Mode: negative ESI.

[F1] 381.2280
	293.2131   2
	337.2388   100 = C20H33O4- loss of CO2
	381.2276   24 = C21H33O6- (precursor)
What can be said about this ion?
Ion C21H33O6-, likely [M-H]- of C21H34O6; structure open. Confidence 0.80.

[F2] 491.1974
	433.1560   24 = C28H21N2O3- loss of C3H6O
	476.1752   5 = C30H24N2O4-•
	491.1982   100 = C31H27N2O4- (precursor)
What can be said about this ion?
Best ion formula, uncertain: C31H27N2O4-. Confidence 0.78.

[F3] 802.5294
	712.4980   64 = C35H66N7O8- loss of C3H6O3
	756.5240   100 = C37H70N7O9- loss of CH2O2
Identity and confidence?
Best ion formula, uncertain: C38H72N7O11-. This ion alone may not settle the call. Confidence 0.90.

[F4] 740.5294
	112.9856   3
	174.9560   3
	374.2447   73 = C21H32N3O3-
	375.2481   16
	381.2280   5 = C21H33O6-
	410.2215   7
	420.2502   100 = C22H34N3O5-
	421.2534   25
	422.2562   4
	425.1965   6
	473.3592   3
	486.3181   7 = C24H44N3O7-
	501.1764   5
	519.2231   3
	566.3555   4 = C28H48N5O7- loss of C9H22N2O
	602.3326   8
	603.3360   3
	604.3294   3
	612.3613   6
	629.3516   2
	646.3589   3
	740.5294   2 = C37H70N7O8- (precursor)
Identity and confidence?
Tentatively Aspercryptin A2, CCCCCCCCCCC(CO)NC(=O)C(CC(N)=O)NC(=O)C(CCCCCC)NC(=O)C(NC(=O)C(NC(=O)C(C)N)C(C)O)C(C)CC or a related isomer (C37H71N7O8, [M-H]-). This scan alone may not settle the call. Confidence 0.62.
Candidates for C37H71N7O8 [M-H]-, with the chance of each: Aspercryptin A2, CCCCCCCCCCC(CO)NC(=O)C(CC(N)=O)NC(=O)C(CCCCCC)NC(=O)C(NC(=O)C(NC(=O)C(C)N)C(C)O)C(C)CC, p=62%; something else, p=38%

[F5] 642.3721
	285.1572   10 = C12H21N4O4-
	552.3403   74 = C27H46N5O7- loss of C3H6O3
	596.3669   100 = C29H50N5O8- loss of CH2O2
Annotation?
Ion formula C30H52N5O10-; adduct and structure open. Confidence 0.99.

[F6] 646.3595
	154.0989   15 = C7H12N3O-
	580.3727   100 = C29H50N5O7- loss of CH3ClO
	610.3826   30 = C30H52N5O8- loss of HCl
What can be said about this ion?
Ion C30H53ClN5O8-, likely [M+Cl]- of C30H53N5O8; structure open. This scan alone may not settle the call. Confidence 0.92.

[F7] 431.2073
	59.0135   7 = C2H3O2-
	87.0087   31 = C3H3O3-
	431.2072   100 = C24H31O7- (precursor)
Which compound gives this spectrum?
Ion C24H31O7-, likely [M-H]- of C24H32O7; structure open. Confidence 0.75.
Candidates, with the chance of each: Anecortave acetate, CC(=O)OCC(=O)C1(O)CCC2C3CCC4=CC(=O)CCC4(C)C3=CCC21C as [M+HCOO]-, p=16%; COC(OC)C(=O)C1C(C(=O)O)CC2C3CCC4=CC(=O)C=CC4(C)C3C(O)CC21C as [M-H]-, p=10%; CC(C=CC1=C(C)CCCC1(C)C)=CC=CC(C)=CC(=O)OC(=O)C(O)C(O)C(=O)O as [M-H]-, p=9%; something else, p=65%

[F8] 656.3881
	580.3721   100 = C29H50N5O7- loss of C2H4O3
	610.3828   98 = C30H52N5O8- loss of CH2O2
What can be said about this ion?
Ion formula C31H54N5O10-; adduct and structure open. Confidence 0.96.

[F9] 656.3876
	580.3716   93 = C29H50N5O7- loss of C2H4O3
	610.3823   100 = C30H52N5O8- loss of CH2O2
What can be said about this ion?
Ion formula C31H54N5O10-; adduct and structure open. Confidence 0.96.

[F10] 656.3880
	580.3722   100 = C29H50N5O7- loss of C2H4O3
	610.3828   91 = C30H52N5O8- loss of CH2O2
Which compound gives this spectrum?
Ion formula C31H54N5O10-; adduct and structure open. Confidence 0.96.

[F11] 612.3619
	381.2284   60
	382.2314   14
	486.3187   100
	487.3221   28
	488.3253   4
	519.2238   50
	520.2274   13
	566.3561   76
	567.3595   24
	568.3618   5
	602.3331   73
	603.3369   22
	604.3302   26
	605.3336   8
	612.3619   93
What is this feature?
Ion formula C29H50N5O9-; adduct and structure open. This scan alone may not settle the call.

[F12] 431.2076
	59.0135   6 = C2H3O2-
	87.0088   31 = C3H3O3-
	431.2079   100 = C24H31O7- (precursor)
Annotation?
Ion C24H31O7-, likely [M-H]- of C24H32O7; structure open. Confidence 0.75.
Candidates, with the chance of each: Anecortave acetate, CC(=O)OCC(=O)C1(O)CCC2C3CCC4=CC(=O)CCC4(C)C3=CCC21C as [M+HCOO]-, p=16%; COC(OC)C(=O)C1C(C(=O)O)CC2C3CCC4=CC(=O)C=CC4(C)C3C(O)CC21C as [M-H]-, p=10%; CC(C=CC1=C(C)CCCC1(C)C)=CC=CC(C)=CC(=O)OC(=O)C(O)C(O)C(=O)O as [M-H]-, p=9%; something else, p=65%

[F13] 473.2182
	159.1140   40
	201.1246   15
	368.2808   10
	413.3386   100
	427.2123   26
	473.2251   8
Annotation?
Best ion formula, uncertain: C26H33O8-. Some main peaks are unassigned, so the spectrum may be mixed.

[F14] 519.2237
	431.2078   47 = C24H31O7- loss of C3H4O3
	473.2192   95 = C26H33O8- loss of CH2O2
	519.2231   100 = C27H35O10- (precursor)
Which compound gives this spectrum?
Best ion formula, uncertain: C27H35O10-. Confidence 0.86.

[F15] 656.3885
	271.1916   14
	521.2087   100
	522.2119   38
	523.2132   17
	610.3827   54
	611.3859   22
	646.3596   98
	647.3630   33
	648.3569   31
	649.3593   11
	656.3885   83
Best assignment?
Ion formula C31H54N5O10-; adduct and structure open. This scan alone may not settle the call. Some main peaks are unassigned, so the spectrum may be mixed.

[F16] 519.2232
	431.2073   100 = C24H31O7- loss of C3H4O3
	473.2188   92 = C26H33O8- loss of CH2O2
Annotation?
Best ion formula, uncertain: C27H35O10-. Confidence 0.86.

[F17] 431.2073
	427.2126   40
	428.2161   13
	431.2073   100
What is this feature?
Best ion formula, uncertain: C24H31O7-. This scan alone may not settle the call.

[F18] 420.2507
	210.1552   3
	232.1089   5 = C12H14N3O2- loss of C10H20O3
	290.1880   3
	374.2455   100 = C21H32N3O3- loss of CH2O2
Best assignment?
Best ion formula, uncertain: C22H34N3O5-. Likely class: Benzene and substituted derivatives. Confidence 0.82.

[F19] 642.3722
	552.3406   73 = C27H46N5O7- loss of C3H6O3
	596.3669   100 = C29H50N5O8- loss of CH2O2
What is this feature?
Ion formula C30H52N5O10-; adduct and structure open. Confidence 0.99.

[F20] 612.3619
	299.1732   11 = C13H23N4O4-
	566.3570   100 = C28H48N5O7- loss of CH2O2
Which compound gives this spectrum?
Ion formula C29H50N5O9-; adduct and structure open. Confidence 0.99.

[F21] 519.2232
	431.2082   34 = C24H31O7- loss of C3H4O3
	473.2187   79 = C26H33O8- loss of CH2O2
	519.2241   100 = C27H35O10- (precursor)
What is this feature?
Best ion formula, uncertain: C27H35O10-. Confidence 0.86.

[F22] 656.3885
	580.3727   100 = C29H50N5O7- loss of C2H4O3
	610.3835   28 = C30H52N5O8- loss of CH2O2
Which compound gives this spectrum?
Ion formula C31H54N5O10-; adduct and structure open. Confidence 0.96.
